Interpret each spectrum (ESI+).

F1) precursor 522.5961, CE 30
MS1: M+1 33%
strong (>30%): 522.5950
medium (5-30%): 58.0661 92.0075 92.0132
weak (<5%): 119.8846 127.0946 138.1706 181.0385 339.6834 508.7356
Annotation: Best ion formula, uncertain: C36H76N+. A better scan would help confirm this. Retention time: 19.1 min.

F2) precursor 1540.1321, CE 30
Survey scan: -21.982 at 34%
strong (>30%): 184.0732 [C5H15NO4P+]
medium (5-30%): 124.9992 [C2H6O4P+] 185.0773
Annotation: Best ion formula, uncertain: C86H161N2O16P2+. Retention time: 19.3 min.

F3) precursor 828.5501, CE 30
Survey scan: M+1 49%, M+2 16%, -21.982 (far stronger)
strong (>30%): 86.0962 [C5H12N+] 146.9815 [C2H5NaO4P+] 645.4802
medium (5-30%): 67.0542 [C5H7+] 71.0853 [C5H11+] 81.0699 [C6H9+] 92.0124 105.0697 [C8H9+] 184.0732 623.5042 769.4717
weak (<5%): 92.0068 214.9860 [C9H5NaO3P+] 513.2446
Annotation: Ion C46H80NNaO8P+, likely [M+Na]+ of C46H80NO8P; structure open. Class: Glycerophospholipids. Estimated probability 0.86. Retention time: 19.0 min.

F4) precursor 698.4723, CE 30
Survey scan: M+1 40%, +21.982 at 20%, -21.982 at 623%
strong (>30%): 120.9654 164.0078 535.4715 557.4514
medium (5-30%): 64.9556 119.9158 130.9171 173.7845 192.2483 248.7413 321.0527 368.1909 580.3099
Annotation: Ion formula C36H70NNaO8P+; adduct and structure open. Some main peaks are unassigned, so the spectrum may be mixed. Retention time: 18.9 min.

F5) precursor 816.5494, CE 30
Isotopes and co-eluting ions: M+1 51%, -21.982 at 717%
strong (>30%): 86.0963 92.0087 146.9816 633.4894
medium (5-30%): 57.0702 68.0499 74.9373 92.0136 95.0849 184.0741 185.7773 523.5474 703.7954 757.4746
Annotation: Best ion formula, uncertain: C45H80NNaO8P+. Retention time: 18.9 min.

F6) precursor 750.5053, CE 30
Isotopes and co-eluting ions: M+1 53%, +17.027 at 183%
strong (>30%): 95.0854 [C7H11+] 609.4842
medium (5-30%): 57.0701 [C4H9+] 67.0540 [C5H7+] 71.0854 [C5H11+] 79.0540 [C6H7+] 81.0698 [C6H9+] 85.1010 [C6H13+] 88.1119 [C5H14N+] 91.0539 [C7H7+] 92.0074 92.0129 93.0696 [C7H9+] 184.0733 [C5H15NO4P+]
Annotation: Ion formula C42H73NO8P+; adduct and structure open. Class: Glycerophospholipids. Estimated probability 1.00. Retention time: 18.7 min.

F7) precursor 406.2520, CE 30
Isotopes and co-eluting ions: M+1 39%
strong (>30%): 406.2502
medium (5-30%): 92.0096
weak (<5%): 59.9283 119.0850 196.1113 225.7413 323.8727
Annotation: Best ion formula, uncertain: C30H32N+. A better scan would help confirm this. Retention time: 18.9 min.

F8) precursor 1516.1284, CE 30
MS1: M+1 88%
strong (>30%): 184.0731 [C5H15NO4P+]
medium (5-30%): 124.9993 [C2H6O4P+]
Annotation: Probably PC 34:2, C42H80NO8P, as [2M+H]+. This ion alone may not settle the call. Estimated probability 0.83. Retention time: 19.3 min.

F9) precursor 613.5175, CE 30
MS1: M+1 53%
strong (>30%): 57.0699 [C4H9+] 67.0543 [C5H7+] 71.0856 [C5H11+] 79.0541 [C6H7+] 81.0697 [C6H9+] 85.1009 [C6H13+] 91.0539 [C7H7+] 95.0853 [C7H11+] 105.0699 [C8H9+] 109.1010 [C8H13+] 119.0847 [C9H11+] 133.1012 [C10H13+] 327.2872 613.5161 [C40H69O4+ (precursor)]
Annotation: Best ion formula, uncertain: C40H69O4+. Retention time: 19.1 min.

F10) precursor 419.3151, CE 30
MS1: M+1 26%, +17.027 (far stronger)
strong (>30%): 57.0699 [C4H9+] 71.0854 [C5H11+] 85.1008 [C6H13+] 149.0226 [C8H5O3+]
medium (5-30%): 62.0034 175.1229 234.8369 339.8367 376.0893
Annotation: Ion C26H43O4+, likely [M+H]+ of C26H42O4; structure open. Class: Benzene and substituted derivatives. Estimated probability 0.97. Retention time: 19.3 min.
Candidates for C26H42O4 [M+H]+, with the chance of each: Diisononyl phthalate, CC(C)CCCCCCOC(=O)c1ccccc1C(=O)OCCCCCCC(C)C: 30%; Bis(3,5,5-trimethylhexyl) phthalate, CC(CCOC(=O)c1ccccc1C(=O)OCCC(C)CC(C)(C)C)CC(C)(C)C: 5%; bis(2,4-dimethylheptyl) benzene-1,2-dicarboxylate, CCCC(C)CC(C)COC(=O)c1ccccc1C(=O)OCC(C)CC(C)CCC: 3%; not listed: 62%

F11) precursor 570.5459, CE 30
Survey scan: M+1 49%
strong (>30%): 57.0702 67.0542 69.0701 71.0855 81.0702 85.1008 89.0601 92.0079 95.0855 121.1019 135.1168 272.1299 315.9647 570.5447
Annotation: Formula candidates: C35H72NO4+ (56% of fragment height). If C35H72NO4+: peaks explained: 135.1168 C10H15+, 121.1019 C9H13+, 95.0855 C7H11+, 85.1008 C6H13+, 81.0702 C6H9+, 71.0855 C5H11+, 69.0701 C5H9+, 67.0542 C5H7+, 57.0702 C4H9+. Retention time: 19.2 min.

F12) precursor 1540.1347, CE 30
strong (>30%): 184.0731 [C5H15NO4P+]
medium (5-30%): 124.9993 [C2H6O4P+] 185.0766
Annotation: Best ion formula, uncertain: C86H161N2O16P2+. Retention time: 19.2 min.

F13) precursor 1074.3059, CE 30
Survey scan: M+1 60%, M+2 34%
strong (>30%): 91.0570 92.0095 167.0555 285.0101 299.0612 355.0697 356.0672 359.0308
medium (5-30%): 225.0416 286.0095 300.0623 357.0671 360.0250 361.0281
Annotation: Reads as siloxane background ion. Estimated probability 0.95. Retention time: 19.3 min.

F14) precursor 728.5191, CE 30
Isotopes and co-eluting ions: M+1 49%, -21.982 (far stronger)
strong (>30%): 86.0963 [C5H12N+] 146.9812 [C2H5NaO4P+] 545.4488
medium (5-30%): 57.0701 [C4H9+] 67.0540 [C5H7+] 71.0856 [C5H11+] 92.0067 92.0116 184.0734 523.4703 [C33H63O4+] 543.4943 600.9250 669.4443 [C35H67NaO8P+] 728.5170 [C38H76NNaO8P+ (precursor)]
Annotation: Ion C38H76NNaO8P+, likely [M+Na]+ of C38H76NO8P; structure open. Class: Glycerophospholipids. Estimated probability 0.71. Retention time: 19.1 min.

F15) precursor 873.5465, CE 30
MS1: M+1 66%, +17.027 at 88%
strong (>30%): 327.2885 [C20H39O3+] 613.5110
medium (5-30%): 62.9786 67.0542 [C5H7+] 81.0696 [C6H9+] 83.0850 [C6H11+] 105.0694 [C8H9+] 133.1006 [C10H13+] 272.8908 552.6501
Annotation: Probably PI 37:4, C46H81O13P, as [M+H]+. Estimated probability 0.82. Retention time: 19.1 min.

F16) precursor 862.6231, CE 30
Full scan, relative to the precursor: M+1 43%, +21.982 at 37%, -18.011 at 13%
strong (>30%): 264.2679 [C18H34N+]
medium (5-30%): 92.0124 252.2684 [C17H34N+] 282.2780 [C18H36NO+] 520.5056 [C34H66NO2+]
Annotation: A weak lead: Hex2Cer 34:1;O2, C46H87NO13, [M+H]+. Estimated probability 0.70. Retention time: 19.1 min.

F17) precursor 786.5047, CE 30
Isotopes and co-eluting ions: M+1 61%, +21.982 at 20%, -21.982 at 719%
strong (>30%): 92.0100 [C3H3NNaO+] 120.9660 146.9813 [C2H5NaO4P+] 164.0077 [C2H8NNaO4P+] 645.4826 [C41H66NaO4+]
medium (5-30%): 67.0540 [C5H7+] 86.0963 [C5H12N+] 95.0858 [C7H11+] 97.9142 98.9866 203.8291 339.2875 [C21H39O3+] 419.7440
Annotation: A weak lead: PE 38:6, C43H74NO8P, [M+Na]+. Estimated probability 0.51. Retention time: 18.9 min.

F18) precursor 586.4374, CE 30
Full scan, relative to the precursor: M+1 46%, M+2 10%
strong (>30%): 418.2499 [C24H37NO3P+] 474.3125 [C28H45NO3P+] 530.3741 [C32H53NO3P+]
medium (5-30%): 92.0070 92.0122 306.1230 362.1839
Annotation: Ion C36H61NO3P+, likely [M+H]+ of C36H60NO3P; structure open. Class: Benzene and substituted derivatives. Estimated probability 0.81. Retention time: 18.8 min.
Candidates for C36H60NO3P [M+H]+, with the chance of each: CCCCN(CCCC)P(=O)(Oc1ccc(C(C)(C)C)cc1C(C)(C)C)Oc1ccc(C(C)(C)C)cc1C(C)(C)C (in silico): 11%; CC(C)(C)c1cc(C(C)(C)C)c(OP(N)(=O)Oc2c(C(C)(C)C)cc(C(C)(C)C)cc2C(C)(C)C)c(C(C)(C)C)c1 (in silico): 3%; not listed: 86%

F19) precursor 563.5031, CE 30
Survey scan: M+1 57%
strong (>30%): 57.0699 [C4H9+] 67.0543 [C5H7+] 69.0695 [C5H9+] 83.0856 [C6H11+] 135.1176 423.9090 439.2192 531.8417
Annotation: Best ion formula, uncertain: C36H67O4+. Estimated probability 0.74. Retention time: 19.3 min.

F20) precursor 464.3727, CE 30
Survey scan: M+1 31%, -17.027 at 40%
strong (>30%): 74.0962 [C4H12N+]
weak (<5%): 57.0700 [C4H9+]
Annotation: Best ion formula, uncertain: C28H50NO4+. Estimated probability 0.78. Retention time: 18.8 min.

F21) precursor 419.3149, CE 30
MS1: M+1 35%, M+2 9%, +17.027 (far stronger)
strong (>30%): 57.0698 [C4H9+] 71.0854 [C5H11+] 85.1008 [C6H13+] 149.0225 [C8H5O3+]
medium (5-30%): 61.9337 63.9262 92.0088 171.1684 211.0084 232.0567 260.2524 286.9796 316.1897
Annotation: Ion C26H43O4+, likely [M+H]+ of C26H42O4; structure open. Class: Benzene and substituted derivatives. Estimated probability 0.94. Retention time: 18.8 min.
Candidates for C26H42O4 [M+H]+, with the chance of each: Diisononyl phthalate, CC(C)CCCCCCOC(=O)c1ccccc1C(=O)OCCCCCCC(C)C: 30%; Bis(3,5,5-trimethylhexyl) phthalate, CC(CCOC(=O)c1ccccc1C(=O)OCCC(C)CC(C)(C)C)CC(C)(C)C: 5%; bis(2,4-dimethylheptyl) benzene-1,2-dicarboxylate, CCCC(C)CC(C)COC(=O)c1ccccc1C(=O)OCC(C)CC(C)CCC: 3%; not listed: 62%

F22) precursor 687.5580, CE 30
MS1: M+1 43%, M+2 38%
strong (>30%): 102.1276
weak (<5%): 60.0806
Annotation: A weak lead: HexCer 33:1;O2, C39H75NO8, [M+H]+. The selected precursor is its M+1 isotope peak. Estimated probability 0.68. Retention time: 18.8 min.

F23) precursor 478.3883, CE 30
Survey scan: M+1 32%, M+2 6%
strong (>30%): 88.1118 [C5H14N+]
weak (<5%): 71.0856 [C5H11+]
Annotation: Best ion formula, uncertain: C29H52NO4+. Estimated probability 0.74. Retention time: 18.8 min.

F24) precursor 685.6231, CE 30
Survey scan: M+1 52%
strong (>30%): 105.0699 [C8H9+] 384.3234 386.3403 [C26H44NO+]
medium (5-30%): 63.0577 92.0092 94.0991 117.0694 [C9H9+] 131.0858 [C10H11+] 145.1011 [C11H13+] 188.9467 240.0998 240.7699 441.7873
Annotation: Ion C44H81N2O3+, likely [M+H]+ of C44H80N2O3; structure open. Class: Fatty Acyls. A better scan would help confirm this. Estimated probability 0.78. Retention time: 19.0 min.
Candidates for C44H80N2O3 [M+H]+, with the chance of each: CCCCCCCCCCCCCCCCCC(=O)NCc1cccc(CNC(=O)CCCCCCCCCCC(O)CCCCCC)c1: 22%; not listed: 78%

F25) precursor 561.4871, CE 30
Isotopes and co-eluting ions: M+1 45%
strong (>30%): 67.0542 [C5H7+] 81.0696 [C6H9+] 83.0853 [C6H11+] 92.0078 92.0135 95.0854 [C7H11+] 97.1010 [C7H13+] 214.9773 356.3886 359.2516 499.1544
medium (5-30%): 79.0540 [C6H7+] 86.1083 175.9501
Annotation: Best ion formula, uncertain: C36H65O4+. Estimated probability 0.61. Retention time: 19.0 min.

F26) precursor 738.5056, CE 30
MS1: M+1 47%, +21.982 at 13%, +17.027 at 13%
strong (>30%): 57.0700 [C4H9+] 71.0853 [C5H11+] 95.0854 [C7H11+] 313.2717 597.4868 [C39H65O4+]
medium (5-30%): 67.0542 [C5H7+] 79.0541 [C6H7+] 81.0696 [C6H9+] 85.1009 [C6H13+] 91.0541 [C7H7+] 93.0698 [C7H9+] 109.1012 [C8H13+] 117.0695 [C9H9+] 131.0852 [C10H11+]
Annotation: Ion formula C41H73NO8P+; adduct and structure open. Class: Glycerophospholipids. Estimated probability 1.00. Retention time: 18.9 min.

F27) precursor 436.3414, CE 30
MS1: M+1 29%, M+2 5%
strong (>30%): 149.0230 [C8H5O3+]
medium (5-30%): 57.0699 [C4H9+] 71.0854 [C5H11+] 167.0329 [C8H7O4+]
Annotation: Ion C26H46NO4+, likely [M+NH4]+ of C26H42O4; structure open. Class: Benzene and substituted derivatives. Estimated probability 0.93. Retention time: 18.9 min.
Candidates for C26H42O4 [M+NH4]+, with the chance of each: Dinonyl phthalate, CCCCCCCCCOC(=O)c1ccccc1C(=O)OCCCCCCCCC: 11%; Octyl decyl phthalate, CCCCCCCCCCOC(=O)c1ccccc1C(=O)OCCCCCCCC: 5%; 1-O-heptyl 2-O-undecyl benzene-1,2-dicarboxylate, CCCCCCCCCCCOC(=O)c1ccccc1C(=O)OCCCCCCC: 4%; bis(2-ethylheptyl) benzene-1,2-dicarboxylate, CCCCCC(CC)COC(=O)c1ccccc1C(=O)OCC(CC)CCCCC: 3%; not listed: 77%

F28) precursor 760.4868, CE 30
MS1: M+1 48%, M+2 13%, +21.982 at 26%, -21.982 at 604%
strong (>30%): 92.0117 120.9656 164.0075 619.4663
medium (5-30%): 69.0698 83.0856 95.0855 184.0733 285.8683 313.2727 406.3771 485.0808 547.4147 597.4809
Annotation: Ion formula C41H72NNaO8P+; adduct and structure open. Retention time: 18.9 min.

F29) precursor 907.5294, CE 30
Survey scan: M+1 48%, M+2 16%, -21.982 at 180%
strong (>30%): 283.0186 [C6H13NaO9P+]
medium (5-30%): 67.8966 76.9735 83.0856 [C6H11+] 92.0092 95.0850 [C7H11+] 290.2643 290.8152 361.1968 370.8719 647.4947 [C34H73NaO7P+]
Annotation: A weak lead: PI 38:5, C47H81O13P, [M+Na]+. Estimated probability 0.70. Retention time: 18.7 min.

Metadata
Sample origin: Mus musculus
MS platform: Thermo Q Exactive Orbitrap
Sample: strain: 3T3-L1; dose: 100 uM; material: differentiated adipocytes (cultured cells); treatment: branched-chain fatty acid mix (iso-FA 16:0, iso-FA 17:0, anteiso-FA 17:0); genotype: wild type; time: 96 h
Dataset: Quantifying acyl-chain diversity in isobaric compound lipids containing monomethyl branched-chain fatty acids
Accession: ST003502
